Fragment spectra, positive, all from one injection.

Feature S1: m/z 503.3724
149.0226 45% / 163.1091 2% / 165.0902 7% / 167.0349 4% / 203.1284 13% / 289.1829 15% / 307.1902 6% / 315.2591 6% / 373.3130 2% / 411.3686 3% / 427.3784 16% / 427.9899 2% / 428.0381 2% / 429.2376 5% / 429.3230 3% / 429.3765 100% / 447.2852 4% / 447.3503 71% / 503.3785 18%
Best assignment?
Best ion formula, uncertain: C29H52NaO5+. Another ion of the same compound would help confirm this. Retention time: 326 s.

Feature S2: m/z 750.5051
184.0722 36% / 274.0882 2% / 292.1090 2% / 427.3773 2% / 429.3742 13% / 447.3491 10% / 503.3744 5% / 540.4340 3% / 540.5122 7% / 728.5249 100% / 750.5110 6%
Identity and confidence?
Best ion formula, uncertain: C40H74NNaO8P+. Another ion of the same compound would help confirm this. Much of the strong signal is not assigned to this ion. Retention time: 326 s.

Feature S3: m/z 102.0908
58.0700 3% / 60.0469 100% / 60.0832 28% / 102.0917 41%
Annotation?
Best ion formula, uncertain: C5H12NO+. Much of the strong signal is not assigned to this ion. Retention time: 327 s.

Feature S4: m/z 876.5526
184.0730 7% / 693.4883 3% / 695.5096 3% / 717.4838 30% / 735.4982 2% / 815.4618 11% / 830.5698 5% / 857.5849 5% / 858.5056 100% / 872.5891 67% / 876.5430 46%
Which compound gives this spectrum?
Best ion formula, uncertain: C50H80NNaO8P+. Another ion of the same compound would help confirm this. Much of the strong signal is not assigned to this ion. Retention time: 339 s.

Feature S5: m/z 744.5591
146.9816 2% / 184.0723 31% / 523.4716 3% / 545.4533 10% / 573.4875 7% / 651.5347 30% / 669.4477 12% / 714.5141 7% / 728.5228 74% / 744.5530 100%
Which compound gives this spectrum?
Best ion formula, uncertain: C41H79NO8P+. Retention time: 351 s.
Peaks: 184.0723 = C5H15NO4P+; 523.4716 = C33H63O4+; 545.4533 = C35H61O4+; 573.4875 = C37H65O4+; 728.5228 = C40H75NO8P+ (CH4 lost); 744.5530 = C41H79NO8P+ (precursor)

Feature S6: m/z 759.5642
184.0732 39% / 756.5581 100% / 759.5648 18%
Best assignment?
Best ion formula, uncertain: C41H80N2O8P+. Much of the strong signal is not assigned to this ion. Retention time: 354 s.

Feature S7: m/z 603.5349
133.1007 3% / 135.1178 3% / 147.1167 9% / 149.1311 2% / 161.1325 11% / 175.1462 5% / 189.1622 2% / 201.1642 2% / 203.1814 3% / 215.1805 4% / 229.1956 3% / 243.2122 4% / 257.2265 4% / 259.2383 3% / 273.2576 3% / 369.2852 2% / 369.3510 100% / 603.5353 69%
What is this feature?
Low-mass fragments fit 161.1325 C12H17+, 147.1167 C11H15+. No formula scored well. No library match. Retention time: 358 s.

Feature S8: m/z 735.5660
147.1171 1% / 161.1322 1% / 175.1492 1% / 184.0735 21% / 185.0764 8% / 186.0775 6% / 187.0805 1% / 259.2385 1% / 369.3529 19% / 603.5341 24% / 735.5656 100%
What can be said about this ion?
A weak lead: PC 31:1, C39H76NO8P, [M+NH4]+. Confidence 0.63. Retention time: 358 s.
Peaks: 184.0735 = C5H15NO4P+; 369.3529 = C27H45+; 735.5656 = C39H80N2O8P+ (precursor)

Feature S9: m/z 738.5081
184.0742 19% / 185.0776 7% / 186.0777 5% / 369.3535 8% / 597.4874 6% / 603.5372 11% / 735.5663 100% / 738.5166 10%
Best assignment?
The ion is C41H73NO8P+. A better scan would help confirm this. Much of the strong signal is not assigned to this ion. Retention time: 358 s.

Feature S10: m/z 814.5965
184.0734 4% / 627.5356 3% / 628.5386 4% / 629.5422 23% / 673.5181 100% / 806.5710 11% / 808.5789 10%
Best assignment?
A weak lead: PS 39:1, C45H86NO10P, [M+H-H2O]+. Confidence 0.62. Retention time: 362 s.
Peaks: 184.0734 = C5H15NO4P+; 673.5181 = C38H74O7P+

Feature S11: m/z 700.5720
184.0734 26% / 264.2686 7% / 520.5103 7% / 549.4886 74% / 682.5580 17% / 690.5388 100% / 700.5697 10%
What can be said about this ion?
The ion is C40H78NO8+. Class: Sphingolipids. A better scan would help confirm this. Confidence 0.94. Retention time: 368 s.
Peaks: 184.0734 = C9H12O4+•; 264.2686 = C18H34N+; 520.5103 = C34H66NO2+; 549.4886 = C35H65O4+; 682.5580 = C40H76NO7+ (H2O lost); 700.5697 = C40H78NO8+ (precursor)

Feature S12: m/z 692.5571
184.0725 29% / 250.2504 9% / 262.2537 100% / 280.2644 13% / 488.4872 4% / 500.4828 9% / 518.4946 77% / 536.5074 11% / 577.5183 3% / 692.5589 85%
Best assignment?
Likely inorganic or metal-containing ion. A better scan would help confirm this. Confidence 0.73. Retention time: 376 s.

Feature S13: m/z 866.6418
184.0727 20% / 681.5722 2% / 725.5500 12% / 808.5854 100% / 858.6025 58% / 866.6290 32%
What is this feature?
Best ion formula, uncertain: C42H92NO16+. Another ion of the same compound would help confirm this. Much of the strong signal is not assigned to this ion. Retention time: 378 s.

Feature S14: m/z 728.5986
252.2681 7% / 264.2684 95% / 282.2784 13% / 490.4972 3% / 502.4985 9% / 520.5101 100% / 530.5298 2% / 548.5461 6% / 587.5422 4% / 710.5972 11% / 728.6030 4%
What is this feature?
Best ion formula, uncertain: C42H83NO6P+. Another ion of the same compound would help confirm this. Confidence 0.65. Retention time: 407 s.
Peaks: 252.2681 = C17H34N+; 264.2684 = C18H34N+; 282.2784 = C18H36NO+; 502.4985 = C34H64NO+; 520.5101 = C34H66NO2+; 728.6030 = C42H83NO6P+ (precursor)

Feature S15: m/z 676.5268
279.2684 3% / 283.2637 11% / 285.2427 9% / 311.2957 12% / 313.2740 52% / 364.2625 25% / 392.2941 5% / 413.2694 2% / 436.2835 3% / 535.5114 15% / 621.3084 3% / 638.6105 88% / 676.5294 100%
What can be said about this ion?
The ion is C37H75NO7P+. Retention time: 420 s.

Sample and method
Organism: Mus musculus
Genotype: ABCA1/ABCG1 double knockout, macrophage specific (LysM Cre)
Method: QTOF positive mode
Sex: female
Material: retinal tissue
Time: 1 year old
Dataset: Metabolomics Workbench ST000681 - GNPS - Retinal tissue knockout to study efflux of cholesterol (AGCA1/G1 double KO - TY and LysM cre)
Tags: Metabolomics Workbench, ST000681, MS analysis
